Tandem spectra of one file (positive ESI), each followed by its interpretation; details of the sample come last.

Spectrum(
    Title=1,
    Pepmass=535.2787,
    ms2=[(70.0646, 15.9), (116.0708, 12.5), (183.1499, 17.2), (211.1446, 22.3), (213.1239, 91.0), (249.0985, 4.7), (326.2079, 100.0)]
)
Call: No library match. Candidate ion formulas, none certain: C24H44N2O9P+, score 0.16. Fragments with one fitting formula: 116.0708 C5H10NO2+. RT = 1.2 min

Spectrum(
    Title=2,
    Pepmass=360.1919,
    ms2=[(70.0646, 100.0, "C4H8N+"), (71.0678, 5.0), (98.0597, 3.7), (116.0706, 51.6, "C5H10NO2+"), (120.0808, 83.4, "C8H10N+"), (213.1238, 55.0, "C10H17N2O3+"), (217.1339, 59.7, "C13H17N2O+"), (245.1288, 96.5, "C14H17N2O2+"), (263.1396, 9.9, "C14H19N2O3+"), (360.1921, 51.2, "precursor")]
)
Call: [M+H]+ of C19H25N3O4; probably Phe-Pro-Pro, NC(Cc1ccccc1)C(=O)N1CCCC1C(=O)N1CCCC1C(=O)O or a near isomer. Likely class: Polypeptides. RT = 2.1 min.
Possible structures for C19H25N3O4 [M+H]+ (probability): Phe-Pro-Pro, NC(Cc1ccccc1)C(=O)N1CCCC1C(=O)N1CCCC1C(=O)O 0.75; not listed 0.25

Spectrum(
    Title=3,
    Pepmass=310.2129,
    ms2=[(70.0648, 5.3, "C4H8N+"), (137.0707, 12.9, "C7H9N2O+"), (165.1389, 22.9, "C10H17N2+"), (167.1545, 19.9, "C10H19N2+"), (310.2125, 100.0, "precursor")]
)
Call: C16H28N3O3+; most likely C16H27N3O3 as [M+H]+. No structure assigned. RT = 3.3 min

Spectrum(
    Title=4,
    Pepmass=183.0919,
    ms2=[(99.0548, 2.6), (115.0544, 20.8, "C9H7+"), (155.1185, 18.3), (168.0674, 4.0, "C11H8N2+•"), (183.0917, 100.0, "precursor")]
)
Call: [M+H]+ of C12H10N2; probably Harman, Cc1nccc2c1[nH]c1ccccc12 or a near isomer. RT = 3.5 min.
Possible structures for C12H10N2 [M+H]+ (probability): Harman, Cc1nccc2c1[nH]c1ccccc12 0.48; Marinoquinoline A, Cc1nc2ccccc2c2cc[nH]c12 0.07; Marinoquinoline J, Cn1cc2nccc-2c2ccccc21 0.07; not listed 0.38

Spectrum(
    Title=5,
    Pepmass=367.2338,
    ms2=[(110.0711, 11.6, "C5H8N3+"), (120.0813, 5.3, "C8H10N+"), (159.0911, 7.0, "C10H11N2+"), (222.1604, 100.0, "C12H20N3O+"), (250.1549, 21.0, "C13H20N3O2+"), (296.0463, 7.3), (367.2335, 54.3, "precursor")]
)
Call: C18H31N4O4+; most likely C18H30N4O4 as [M+H]+. No structure assigned. RT = 3.7 min

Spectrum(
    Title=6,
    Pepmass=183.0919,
    ms2=[(115.0539, 22.6, "C9H7+"), (142.0648, 5.1, "C10H8N+"), (183.0916, 100.0, "precursor")]
)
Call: Tentatively Harman, Cc1nccc2c1[nH]c1ccccc12 or a related isomer (C12H10N2, [M+H]+). RT = 4.0 min.
Possible structures for C12H10N2 [M+H]+ (probability): Harman, Cc1nccc2c1[nH]c1ccccc12 0.27; 2-methyl-1H-benzo[f]benzimidazole, Cc1nc2cc3ccccc3cc2[nH]1 0.10; 2-methyl-3H-benzo[e]benzimidazole, Cc1nc2c(ccc3ccccc32)[nH]1 0.08; Marinoquinoline A, Cc1nc2ccccc2c2cc[nH]c12 0.03; not listed 0.52

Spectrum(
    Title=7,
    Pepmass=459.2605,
    ms2=[(70.0648, 81.1, "C4H8N+"), (72.0804, 11.7, "C4H10N+"), (98.0601, 17.9, "C5H8NO+"), (126.0553, 13.0, "C6H8NO2+"), (169.1341, 26.6, "C9H17N2O+"), (195.1140, 3.3), (197.1291, 58.4, "C10H17N2O2+"), (198.1321, 6.5), (263.1400, 94.8), (264.1432, 14.1), (360.1928, 59.8), (361.1959, 12.3), (459.2612, 100.0, "precursor")]
)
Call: C24H35N4O5+; most likely C24H34N4O5 as [M+H]+. No structure assigned. Likely class: Polypeptides. RT = 4.8 min.
Possible structures for C24H34N4O5 [M+H]+ (probability): CC(C)C(N)C(=O)N1CCCC1C(=O)N1CCCC1C(=O)NC(Cc1ccccc1)C(=O)O (in silico) 0.22; not listed 0.78

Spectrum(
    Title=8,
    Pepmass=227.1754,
    ms2=[(72.0436, 4.7, "C3H6NO+"), (86.0962, 67.9, "C5H12N+"), (114.0913, 11.9, "C6H12NO+"), (154.1594, 15.9, "C10H20N+"), (182.1550, 15.0), (199.1804, 16.5, "C11H23N2O+"), (227.1758, 100.0, "precursor")]
)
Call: Tentatively Cyclo(L-leucyl-leucyl), CC(C)CC1NC(=O)C(CC(C)C)NC1=O or a related isomer (C12H22N2O2, [M+H]+). Likely class: Carboxylic acids and derivatives. RT = 5.8 min.
Possible structures for C12H22N2O2 [M+H]+ (probability): Cyclo(L-leucyl-leucyl), CC(C)CC1NC(=O)C(CC(C)C)NC1=O 0.51; Cyclo-(Leu-Ile), CCC(C)C1N=C(O)C(CC(C)C)N=C1O 0.04; not listed 0.45

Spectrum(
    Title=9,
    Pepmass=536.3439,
    ms2=[(70.0645, 51.0, "C4H8N+"), (84.0804, 20.5, "C5H10N+"), (98.0961, 39.0, "C6H12N+"), (116.0706, 32.2, "C5H10NO2+"), (169.1335, 99.1, "C9H17N2O+"), (197.1649, 100.0, "C11H21N2O+"), (198.1690, 10.9), (225.1599, 93.8, "C12H21N2O2+"), (229.1550, 17.0, "C11H21N2O3+"), (312.1906, 46.6), (322.2129, 27.5, "C17H28N3O3+"), (326.2071, 22.2, "C16H28N3O4+"), (421.2798, 86.8, "C22H37N4O4+"), (536.3431, 43.0, "precursor")]
)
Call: Tentative composition C27H46N5O6+. RT = 6.0 min

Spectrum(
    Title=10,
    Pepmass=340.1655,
    ms2=[(107.0492, 28.0, "C7H7O+"), (136.0629, 11.2, "C7H8N2O+•"), (168.0528, 10.9, "C7H8N2O3+•"), (190.0980, 3.4), (206.1284, 6.6, "C11H16N3O+"), (234.1240, 100.0, "C12H16N3O2+"), (340.1655, 81.3, "precursor")]
)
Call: C19H22N3O3+; most likely C19H21N3O3 as [M+H]+. No structure assigned. RT = 6.0 min

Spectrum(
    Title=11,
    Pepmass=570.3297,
    ms2=[(70.0646, 29.6, "C4H8N+"), (116.0701, 4.3, "C5H10NO2+"), (155.1540, 29.3, "C9H19N2+"), (263.1389, 71.5, "C14H19N2O3+"), (360.1917, 100.0, "C19H26N3O4+"), (570.3275, 26.8, "precursor")]
)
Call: C30H44N5O6+; most likely C30H43N5O6 as [M+H]+. No structure assigned. RT = 6.8 min.
Possible structures for C30H43N5O6 [M+H]+ (probability): CC(C)CC(N)C(=O)N1CCCC1C(=O)N1CCCC1C(=O)N1CCCC1C(=O)NC(Cc1ccccc1)C(=O)O 0.16; CC(C)CC(NC(=O)C1CCCN1)C(=O)N1CCCC1C(=O)NC(Cc1ccccc1)C(=O)N1CCCC1C(=O)O (in silico) 0.12; CCC(C)C(NC(=O)C1CCCN1)C(=O)N1CCCC1C(=O)NC(Cc1ccccc1)C(=O)N1CCCC1C(=O)O 0.08; not listed 0.64

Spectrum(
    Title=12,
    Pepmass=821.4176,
    ms2=[(70.0647, 4.8, "C4H8N+"), (155.0816, 11.1, "C7H11N2O2+"), (183.1496, 14.0, "C10H19N2O+"), (213.0873, 8.2, "C9H13N2O4+"), (240.1704, 5.3, "C12H22N3O2+"), (252.1346, 11.5, "C12H18N3O3+"), (282.1459, 3.0, "C14H16N7+"), (310.1401, 7.3), (337.2242, 25.1, "C17H29N4O3+"), (365.2191, 11.3), (429.2133, 19.6), (457.2087, 8.0), (793.4231, 6.9, "C40H57N8O9+"), (821.4166, 100.0, "precursor")]
)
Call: C41H57N8O10+; most likely C41H56N8O10 as [M+H]+. No structure assigned. Likely class: Carboxylic acids and derivatives. RT = 7.6 min

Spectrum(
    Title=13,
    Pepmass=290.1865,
    ms2=[(148.0857, 4.4), (204.0771, 13.3, "C10H10N3O2+"), (248.1401, 61.7, "C13H18N3O2+"), (290.1868, 100.0, "precursor")]
)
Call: C16H24N3O2+; most likely C16H23N3O2 as [M+H]+. No structure assigned. RT = 7.6 min

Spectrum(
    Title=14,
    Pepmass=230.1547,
    ms2=[(86.0963, 4.0, "C5H12N+"), (144.0811, 10.4, "C10H10N+"), (173.0838, 48.1, "C11H11NO+•"), (230.1545, 100.0, "precursor")]
)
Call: C15H20NO+; most likely C15H19NO as [M+H]+. No structure assigned. Likely class: Quinolines and derivatives. RT = 7.7 min.
Possible structures for C15H19NO [M+H]+ (probability): 2,2-dimethyl-1-(2-methylquinolin-4-yl)propan-1-ol, Cc1cc(C(O)C(C)(C)C)c2ccccc2n1 0.09; 3-Methyl-2-pentyl-1H-quinolin-4-one, CCCCCc1[nH]c2ccccc2c(=O)c1C 0.06; 2-methyl-3-pentyl-1H-quinolin-4-one, CCCCCc1c(C)[nH]c2ccccc2c1=O 0.03; not listed 0.82

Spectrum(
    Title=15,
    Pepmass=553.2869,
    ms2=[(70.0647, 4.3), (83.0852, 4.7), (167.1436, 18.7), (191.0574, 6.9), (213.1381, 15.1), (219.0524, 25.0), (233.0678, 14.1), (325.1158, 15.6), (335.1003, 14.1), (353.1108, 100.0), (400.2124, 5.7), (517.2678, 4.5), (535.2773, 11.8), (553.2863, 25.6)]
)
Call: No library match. Candidate ion formulas, none certain: C26H41N4O9+, score 0.41. RT = 7.9 min

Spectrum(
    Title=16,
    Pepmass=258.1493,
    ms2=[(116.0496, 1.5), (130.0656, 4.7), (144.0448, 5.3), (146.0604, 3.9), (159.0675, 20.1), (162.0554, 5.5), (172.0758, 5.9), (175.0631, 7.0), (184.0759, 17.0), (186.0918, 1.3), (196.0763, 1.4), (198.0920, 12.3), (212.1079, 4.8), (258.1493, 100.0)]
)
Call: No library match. Formula: undetermined. Precursor loses C2H6O to 212.1079. Fragments with one fitting formula: 130.0656 C9H8N+, 116.0496 C8H6N+. RT = 8.5 min

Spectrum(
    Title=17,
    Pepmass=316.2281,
    ms2=[(130.0643, 3.6, "C9H8N+"), (173.0833, 43.1, "C11H11NO+•"), (176.0708, 9.4, "C10H10NO2+"), (200.1065, 10.9, "C13H14NO+"), (228.1385, 2.5, "C15H18NO+"), (314.2126, 5.0), (316.2274, 100.0, "precursor")]
)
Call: C20H30NO2+; most likely C20H29NO2 as [M+H]+. No structure assigned. RT = 12.3 min

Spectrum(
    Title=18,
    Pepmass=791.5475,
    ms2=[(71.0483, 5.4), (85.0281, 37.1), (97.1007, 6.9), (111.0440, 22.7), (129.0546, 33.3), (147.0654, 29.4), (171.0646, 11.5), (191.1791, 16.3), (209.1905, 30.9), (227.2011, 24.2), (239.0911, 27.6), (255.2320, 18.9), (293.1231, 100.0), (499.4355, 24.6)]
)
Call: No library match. Formula: undetermined. Fragments with one fitting formula: 147.0654 C6H11O4+, 129.0546 C6H9O3+, 111.0440 C6H7O2+, 97.1007 C7H13+, 85.0281 C4H5O2+. RT = 18.6 min

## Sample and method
Organism: Burkholderia thailandensis
Instrument: impact II
Preparation in this study: Extracts of adherent cells and conditioned media analysed by LC-MS/MS on a Bruker impact II qTOF.
Material: bacterial culture extract
Strain: E264
Data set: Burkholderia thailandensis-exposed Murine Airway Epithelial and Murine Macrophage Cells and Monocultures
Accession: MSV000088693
